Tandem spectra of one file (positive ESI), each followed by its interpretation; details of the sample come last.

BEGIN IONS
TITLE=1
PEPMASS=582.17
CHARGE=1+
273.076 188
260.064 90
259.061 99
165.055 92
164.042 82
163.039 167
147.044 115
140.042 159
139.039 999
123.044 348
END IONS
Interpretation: Small ions: 139.039 C7H7O3+, 123.044 C7H7O2+. Observed at 80 s.

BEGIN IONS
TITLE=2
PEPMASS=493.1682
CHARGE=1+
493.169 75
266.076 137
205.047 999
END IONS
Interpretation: Unassigned. Observed at 83 s.

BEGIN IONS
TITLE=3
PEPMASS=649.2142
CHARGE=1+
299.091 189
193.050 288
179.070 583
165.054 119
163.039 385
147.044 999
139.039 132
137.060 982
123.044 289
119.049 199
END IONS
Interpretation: Small ions: 139.039 C7H7O3+, 123.044 C7H7O2+. Observed at 93 s.

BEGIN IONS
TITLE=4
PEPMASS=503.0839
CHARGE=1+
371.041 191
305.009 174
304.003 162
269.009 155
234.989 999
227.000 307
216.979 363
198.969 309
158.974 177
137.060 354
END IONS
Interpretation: Unassigned. Observed at 63 s.

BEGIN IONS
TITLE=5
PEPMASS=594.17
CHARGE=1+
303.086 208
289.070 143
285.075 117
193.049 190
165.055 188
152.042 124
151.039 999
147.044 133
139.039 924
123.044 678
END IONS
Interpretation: Ion C31H29O12+, likely [M+H]+ of C31H28O12; structure open. What was isolated is the M+1 isotope of that ion. (p = 0.80). Observed at 114 s.

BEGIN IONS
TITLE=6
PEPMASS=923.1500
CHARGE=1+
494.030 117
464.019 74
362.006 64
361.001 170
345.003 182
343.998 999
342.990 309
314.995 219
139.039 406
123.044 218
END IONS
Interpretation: Small ions: 139.039 C7H7O3+, 123.044 C7H7O2+. Observed at 79 s.

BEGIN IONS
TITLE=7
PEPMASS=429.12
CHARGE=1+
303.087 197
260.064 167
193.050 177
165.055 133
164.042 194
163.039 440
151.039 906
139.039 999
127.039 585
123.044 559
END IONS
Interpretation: Small ions: 139.039 C7H7O3+, 127.039 C6H7O3+, 123.044 C7H7O2+. Observed at 79 s.

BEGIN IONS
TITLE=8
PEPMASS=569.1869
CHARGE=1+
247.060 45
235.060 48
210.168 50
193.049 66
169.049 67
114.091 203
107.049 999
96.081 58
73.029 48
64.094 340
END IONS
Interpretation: Small ions: 114.091 C6H12NO+, 107.049 C7H7O+, 96.081 C6H10N+. Observed at 133 s.

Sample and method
Species: Euphorbiaceae
Mass spectrometer: Q-Exactive Plus
Preparation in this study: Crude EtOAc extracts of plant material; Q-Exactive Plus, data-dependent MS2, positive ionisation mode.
Method: Q-Exactive Plus, ddMS2, positive mode
Material: plant crude extract
Setting: New Caledonia
Extract: ethyl acetate
Project: New Caledonian Euphorbiaceae part1
Keywords: euphorbiaceae, new-caledonia
